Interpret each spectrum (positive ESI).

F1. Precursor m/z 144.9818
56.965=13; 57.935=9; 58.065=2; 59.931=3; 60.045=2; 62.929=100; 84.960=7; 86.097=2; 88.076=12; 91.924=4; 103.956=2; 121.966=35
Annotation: Reads as inorganic or metal-containing ion. Estimated probability 0.80. Eluted at 733 s.

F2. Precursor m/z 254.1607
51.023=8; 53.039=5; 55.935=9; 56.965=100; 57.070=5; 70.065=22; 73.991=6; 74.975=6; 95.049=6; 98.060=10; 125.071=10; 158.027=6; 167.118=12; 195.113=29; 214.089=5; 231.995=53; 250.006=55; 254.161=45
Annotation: By mass alone: 167.118 C9H15N2O+, 125.071 C6H9N2O+, 57.070 C4H9+, 51.023 C4H3+. Eluted at 152 s.

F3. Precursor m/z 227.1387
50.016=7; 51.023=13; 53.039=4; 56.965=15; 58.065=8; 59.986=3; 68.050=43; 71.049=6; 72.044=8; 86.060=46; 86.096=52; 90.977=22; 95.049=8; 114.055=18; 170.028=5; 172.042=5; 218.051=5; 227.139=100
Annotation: Tentatively cyclo(L-Leu-L-4-Hyp), CC(C)CC1NC(=O)C2CC(O)CN2C1=O or a related isomer (C11H18N2O3, [M+H]+). Estimated probability 0.61. Eluted at 306 s.
Ranked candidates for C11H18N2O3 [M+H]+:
0.26 cyclo(L-Leu-L-4-Hyp), CC(C)CC1NC(=O)C2CC(O)CN2C1=O
0.20 CC(C)CC1NC(=O)C2C(O)CCN2C1=O
0.05 CCC(C)C1NC(=O)C2CC(O)CN2C1=O
0.04 CC(C)CC1N=C(O)C2CCC(O)N2C1=O
0.04 CCC(C)C1NC(=O)C2C(O)CCN2C1=O
0.41 none of these
Peak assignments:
50.016 = C4H2+•
51.023 = C4H3+
53.039 = C4H5+
58.065 = C3H8N+
68.050 = C4H6N+
71.049 = C4H7O+
72.044 = C3H6NO+
86.060 = C4H8NO+
86.096 = C5H12N+
95.049 = C6H7O+
114.055 = C5H8NO2+
227.139 = C11H19N2O3+ (precursor)

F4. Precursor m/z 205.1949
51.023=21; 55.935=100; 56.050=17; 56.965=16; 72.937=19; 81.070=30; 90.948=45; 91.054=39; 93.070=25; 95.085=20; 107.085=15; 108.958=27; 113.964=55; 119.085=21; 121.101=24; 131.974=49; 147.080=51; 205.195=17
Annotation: Ion formula C15H25+; adduct and structure open. Much of the strong signal is not assigned to this ion. Eluted at 651 s.

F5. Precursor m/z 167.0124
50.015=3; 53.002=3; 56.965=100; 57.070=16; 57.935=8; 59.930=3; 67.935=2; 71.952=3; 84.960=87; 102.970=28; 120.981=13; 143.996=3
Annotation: Reads as inorganic or metal-containing ion. Estimated probability 0.80. Eluted at 730 s.

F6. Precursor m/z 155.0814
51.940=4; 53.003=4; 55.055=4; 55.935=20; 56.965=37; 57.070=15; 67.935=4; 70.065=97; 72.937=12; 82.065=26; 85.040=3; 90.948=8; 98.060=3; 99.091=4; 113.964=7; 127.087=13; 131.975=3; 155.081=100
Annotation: Tentatively Cyclo-prolylglycine, O=C1NCC(=O)N2CCCC12 or a related isomer (C7H10N2O2, [M+H]+). Class: Carboxylic acids and derivatives. Estimated probability 0.56. Eluted at 136 s.
Ranked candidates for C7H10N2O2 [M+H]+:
0.34 Cyclo-prolylglycine, O=C1NCC(=O)N2CCCC12
0.04 3-prop-2-enylpiperazine-2,5-dione, C=CCC1NC(=O)CNC1=O
0.03 3-propylidenepiperazine-2,5-dione, CCC=C1NC(=O)CNC1=O
0.59 none of these
Peak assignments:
57.070 = C4H9+
70.065 = C4H8N+
82.065 = C5H8N+
99.091 = C5H11N2+
127.087 = C6H11N2O+
155.081 = C7H11N2O2+ (precursor)

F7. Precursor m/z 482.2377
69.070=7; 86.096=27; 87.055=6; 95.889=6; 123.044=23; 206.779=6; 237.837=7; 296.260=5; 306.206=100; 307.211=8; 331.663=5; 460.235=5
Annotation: Best ion formula, uncertain: C24H36NO9+. Estimated probability 0.63. Eluted at 504 s.
Peak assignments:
69.070 = C5H9+
86.096 = C5H12N+
123.044 = C7H7O2+
306.206 = C18H28NO3+

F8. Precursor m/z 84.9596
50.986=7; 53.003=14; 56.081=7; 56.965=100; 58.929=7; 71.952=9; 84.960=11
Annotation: Reads as inorganic or metal-containing ion. Estimated probability 0.80. Eluted at 679 s.

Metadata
Species: Homo sapiens
Mass spectrometer: Q Exactive
Study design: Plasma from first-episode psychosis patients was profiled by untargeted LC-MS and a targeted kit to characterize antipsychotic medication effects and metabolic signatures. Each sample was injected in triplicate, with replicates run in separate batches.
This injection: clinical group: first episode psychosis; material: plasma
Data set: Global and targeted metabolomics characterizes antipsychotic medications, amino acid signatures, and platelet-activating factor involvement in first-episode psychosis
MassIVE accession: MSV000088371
